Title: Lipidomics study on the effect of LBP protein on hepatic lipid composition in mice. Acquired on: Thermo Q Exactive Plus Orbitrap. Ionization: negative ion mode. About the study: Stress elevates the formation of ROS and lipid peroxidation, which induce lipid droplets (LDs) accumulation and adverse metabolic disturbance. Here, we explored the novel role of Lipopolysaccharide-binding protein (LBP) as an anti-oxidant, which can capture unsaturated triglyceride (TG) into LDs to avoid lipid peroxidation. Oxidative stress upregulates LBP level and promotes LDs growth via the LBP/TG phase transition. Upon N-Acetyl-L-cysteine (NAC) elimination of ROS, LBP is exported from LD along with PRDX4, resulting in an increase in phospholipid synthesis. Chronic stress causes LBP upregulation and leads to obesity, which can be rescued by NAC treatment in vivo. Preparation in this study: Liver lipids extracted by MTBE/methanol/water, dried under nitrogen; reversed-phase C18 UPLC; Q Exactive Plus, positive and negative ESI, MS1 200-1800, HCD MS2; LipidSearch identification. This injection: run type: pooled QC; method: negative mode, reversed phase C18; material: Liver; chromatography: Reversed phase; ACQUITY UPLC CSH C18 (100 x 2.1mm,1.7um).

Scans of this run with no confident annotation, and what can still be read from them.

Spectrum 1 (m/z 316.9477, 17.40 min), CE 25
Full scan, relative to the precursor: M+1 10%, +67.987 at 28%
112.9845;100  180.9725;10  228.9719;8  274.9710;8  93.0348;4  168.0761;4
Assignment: Likely inorganic or metal-containing ion. A better scan would help confirm this.

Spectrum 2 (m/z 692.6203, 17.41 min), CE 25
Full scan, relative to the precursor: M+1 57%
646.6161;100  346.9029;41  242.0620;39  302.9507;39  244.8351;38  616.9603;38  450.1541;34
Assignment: Ion formula C43H82NO5-; adduct and structure open. Much of the strong signal is not assigned to this ion.

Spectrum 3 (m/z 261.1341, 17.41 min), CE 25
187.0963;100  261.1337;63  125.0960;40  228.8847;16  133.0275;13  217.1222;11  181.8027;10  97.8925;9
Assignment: Ion formula probably C12H21O6-. A better scan would help confirm this. The spectrum may be mixed.

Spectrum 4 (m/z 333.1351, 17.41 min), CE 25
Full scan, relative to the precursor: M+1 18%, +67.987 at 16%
265.1470;100 [C12H25O4S-]  301.2149;20  319.2059;8  197.2460;8  155.8297;7
Assignment: Ion formula probably C13H26NaO6S-. Another ion of the same compound would help confirm this.

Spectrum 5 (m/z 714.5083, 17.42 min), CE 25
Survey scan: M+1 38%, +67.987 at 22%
279.2330;100 [C18H31O2-]  255.2339;29  714.5078;24 [C39H73NO8P- (precursor)]  164.8183;14  565.9039;14
Assignment: Likely the lipid PE 34:2 (C39H74NO8P, [M-H]-).

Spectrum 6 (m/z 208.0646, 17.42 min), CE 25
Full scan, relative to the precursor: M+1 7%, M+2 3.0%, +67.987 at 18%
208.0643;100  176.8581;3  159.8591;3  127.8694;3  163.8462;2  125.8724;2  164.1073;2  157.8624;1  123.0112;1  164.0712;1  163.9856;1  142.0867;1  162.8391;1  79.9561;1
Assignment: Likely inorganic or metal-containing ion.

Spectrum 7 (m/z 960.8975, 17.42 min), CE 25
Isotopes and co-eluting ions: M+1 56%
283.2640;100 [C18H35O2-]  301.2155;22  494.7783;14  133.1162;14
Assignment: Ion formula probably C61H118NO6-.

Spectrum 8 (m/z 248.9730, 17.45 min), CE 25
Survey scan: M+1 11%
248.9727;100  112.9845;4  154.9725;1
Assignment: Likely inorganic or metal-containing ion. A better scan would help confirm this.

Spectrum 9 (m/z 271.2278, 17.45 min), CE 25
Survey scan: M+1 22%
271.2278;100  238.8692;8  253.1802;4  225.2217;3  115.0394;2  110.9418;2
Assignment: Ion formula probably C16H31O3-.

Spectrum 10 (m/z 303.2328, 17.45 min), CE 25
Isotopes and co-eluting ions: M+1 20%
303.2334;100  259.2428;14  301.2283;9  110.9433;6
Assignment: Ion formula C20H31O2-; adduct and structure open. Possibly formed in the source.

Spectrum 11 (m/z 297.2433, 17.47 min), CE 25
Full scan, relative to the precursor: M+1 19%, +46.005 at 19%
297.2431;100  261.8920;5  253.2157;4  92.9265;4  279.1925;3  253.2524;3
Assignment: Ion formula probably C18H33O3-.

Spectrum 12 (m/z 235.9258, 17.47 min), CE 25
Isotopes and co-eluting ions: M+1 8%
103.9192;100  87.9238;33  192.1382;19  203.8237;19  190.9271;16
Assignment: Likely inorganic or metal-containing ion.

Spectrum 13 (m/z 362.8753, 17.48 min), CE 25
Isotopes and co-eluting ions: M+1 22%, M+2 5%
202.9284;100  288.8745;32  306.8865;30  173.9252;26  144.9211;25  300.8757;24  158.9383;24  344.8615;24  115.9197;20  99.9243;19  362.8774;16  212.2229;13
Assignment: Likely inorganic or metal-containing ion.

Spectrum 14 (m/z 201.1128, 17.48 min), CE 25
201.1125;100 [C10H17O4- (precursor)]  139.1122;27 [C9H15O-]  158.8923;18  183.1010;15  157.0860;13 [C8H13O3-]  139.0759;8 [C8H11O2-]  99.9246;6  159.8929;6  183.0654;5  97.0284;4 [C5H5O2-]  99.0085;4 [C4H3O3-]  182.8910;3
Assignment: C10H17O4-; most likely C10H18O4 as [M-H]-. No structure assigned. A better scan would help confirm this. The spectrum may be mixed.
Structure candidates for C10H18O4 [M-H]-, most likely first: Sebacic acid, O=C(O)CCCCCCCCC(=O)O: 18% | something else: 82%

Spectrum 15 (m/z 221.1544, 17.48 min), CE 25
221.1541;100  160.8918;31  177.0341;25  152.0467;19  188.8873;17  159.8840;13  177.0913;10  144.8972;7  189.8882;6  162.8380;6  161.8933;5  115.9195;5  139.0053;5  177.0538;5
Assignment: Ion formula C14H21O2-; adduct and structure open. Possibly formed in the source. The spectrum may be mixed.

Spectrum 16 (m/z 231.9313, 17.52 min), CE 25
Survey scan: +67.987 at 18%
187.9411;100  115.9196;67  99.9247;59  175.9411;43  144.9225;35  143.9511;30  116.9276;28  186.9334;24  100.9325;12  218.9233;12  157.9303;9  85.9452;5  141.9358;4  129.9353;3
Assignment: Likely inorganic or metal-containing ion.

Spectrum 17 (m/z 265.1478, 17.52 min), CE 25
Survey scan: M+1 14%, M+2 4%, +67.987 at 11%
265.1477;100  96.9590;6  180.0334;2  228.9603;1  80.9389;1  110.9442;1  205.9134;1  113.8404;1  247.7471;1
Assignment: Ion formula probably C12H25O4S-. A better scan would help confirm this.

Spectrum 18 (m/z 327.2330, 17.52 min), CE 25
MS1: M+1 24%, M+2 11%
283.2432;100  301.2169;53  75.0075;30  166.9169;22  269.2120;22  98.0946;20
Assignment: Tentative formulas, best first: C22H31O2- 0.68. The first would be C22H32O2 as [M-H]-. Under C22H31O2-: fragment formulas: 301.2169 C20H29O2-, 283.2432 C21H31-. Losses from the precursor: CO2 to 283.2432.

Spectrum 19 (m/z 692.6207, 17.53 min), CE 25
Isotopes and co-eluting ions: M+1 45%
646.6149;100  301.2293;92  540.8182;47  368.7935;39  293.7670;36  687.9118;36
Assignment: Ion formula probably C43H82NO5-. Much of the strong signal is not assigned to this ion.

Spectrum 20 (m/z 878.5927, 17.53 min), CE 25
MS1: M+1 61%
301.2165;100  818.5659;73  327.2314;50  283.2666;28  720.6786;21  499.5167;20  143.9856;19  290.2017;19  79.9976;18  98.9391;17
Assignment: C49H85NO10P-; most likely C48H84NO8P as [M+HCOO]-. No structure assigned.

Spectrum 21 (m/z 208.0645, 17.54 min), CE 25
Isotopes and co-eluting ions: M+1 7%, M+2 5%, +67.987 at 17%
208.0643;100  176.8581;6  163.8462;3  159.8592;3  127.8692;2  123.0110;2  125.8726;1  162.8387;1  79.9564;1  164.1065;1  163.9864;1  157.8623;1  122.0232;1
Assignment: Likely inorganic or metal-containing ion.

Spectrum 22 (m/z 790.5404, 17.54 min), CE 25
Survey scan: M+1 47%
327.2326;100 [C22H31O2-]  283.2702;55  790.5381;42 [C45H77NO8P- (precursor)]  563.1744;16  543.1589;13  172.9578;12
Assignment: Likely the lipid PE 40:6 (C45H78NO8P, [M-H]-).

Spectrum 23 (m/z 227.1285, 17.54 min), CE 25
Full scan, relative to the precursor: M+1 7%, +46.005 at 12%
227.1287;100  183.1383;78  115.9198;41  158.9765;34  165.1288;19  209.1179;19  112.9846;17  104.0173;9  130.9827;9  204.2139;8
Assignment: Tentatively the lipid FA 12:2;O2 (C12H20O4, [M-H]-).

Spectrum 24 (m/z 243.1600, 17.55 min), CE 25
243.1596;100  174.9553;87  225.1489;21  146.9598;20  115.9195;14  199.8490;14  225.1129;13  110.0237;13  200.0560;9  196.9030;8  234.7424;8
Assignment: Ion formula probably C13H23O4-. The spectrum may be mixed.

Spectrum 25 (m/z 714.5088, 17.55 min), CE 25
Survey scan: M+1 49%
279.2330;100 [C18H31O2-]  301.2173;72 [C20H29O2-]  255.2319;44 [C16H31O2-]  714.5132;40 [C39H73NO8P- (precursor)]  167.8960;24  629.9059;22  619.0725;21  197.2508;19  186.9683;19  420.1061;19
Assignment: C39H73NO8P-; most likely C39H74NO8P as [M-H]-. No structure assigned. Class: Glycerophospholipids.

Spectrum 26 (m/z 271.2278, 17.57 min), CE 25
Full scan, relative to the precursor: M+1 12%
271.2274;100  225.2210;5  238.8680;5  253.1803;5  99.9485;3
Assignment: Ion formula C16H31O3-; adduct and structure open. A better scan would help confirm this.

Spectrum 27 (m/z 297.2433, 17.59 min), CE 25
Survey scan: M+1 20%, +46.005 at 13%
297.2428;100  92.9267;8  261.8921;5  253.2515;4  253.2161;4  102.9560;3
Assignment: Ion formula probably C18H33O3-. A better scan would help confirm this.

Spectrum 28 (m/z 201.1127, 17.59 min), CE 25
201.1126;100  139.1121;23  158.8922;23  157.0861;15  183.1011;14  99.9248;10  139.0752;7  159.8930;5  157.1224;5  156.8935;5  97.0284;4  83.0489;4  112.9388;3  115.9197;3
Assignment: Ion formula probably C10H17O4-. A better scan would help confirm this. The spectrum may be mixed.

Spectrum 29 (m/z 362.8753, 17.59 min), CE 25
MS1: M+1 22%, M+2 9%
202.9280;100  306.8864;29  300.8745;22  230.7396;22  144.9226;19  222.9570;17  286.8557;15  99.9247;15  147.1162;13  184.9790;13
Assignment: Likely inorganic or metal-containing ion.
